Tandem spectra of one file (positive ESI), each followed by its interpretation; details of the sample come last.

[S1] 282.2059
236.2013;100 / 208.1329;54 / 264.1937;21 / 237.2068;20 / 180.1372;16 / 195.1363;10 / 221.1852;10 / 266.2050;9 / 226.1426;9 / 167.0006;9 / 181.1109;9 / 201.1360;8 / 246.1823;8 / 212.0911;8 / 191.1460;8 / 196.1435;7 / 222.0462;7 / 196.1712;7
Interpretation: Likely formula C16H27NO3 ([M+H]+, ion C16H28NO3+). Eluted at 5.0 min.
Annotated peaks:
  180.1372 C11H18NO+
  208.1329 C12H18NO2+ (loss of C4H10O)
  226.1426 C12H20NO3+ (loss of C4H8)
  236.2013 C15H26NO+ (loss of CH2O2)

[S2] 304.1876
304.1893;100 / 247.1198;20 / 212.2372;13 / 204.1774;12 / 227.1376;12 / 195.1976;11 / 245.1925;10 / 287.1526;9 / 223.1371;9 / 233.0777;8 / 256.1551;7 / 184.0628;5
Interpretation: Composition C16H27NNaO3+; not identified further. This ion alone may not settle the call. Eluted at 5.1 min.

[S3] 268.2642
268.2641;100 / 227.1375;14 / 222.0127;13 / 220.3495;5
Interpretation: Tentative composition C17H34NO+. May be an in-source fragment. Eluted at 6.0 min.

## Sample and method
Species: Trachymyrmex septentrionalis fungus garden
MS platform: maXis
Method: C18 reversed phase, ESI, maXis Q-TOF
Extract: dichloromethane/methanol
Material: fungus garden
Project: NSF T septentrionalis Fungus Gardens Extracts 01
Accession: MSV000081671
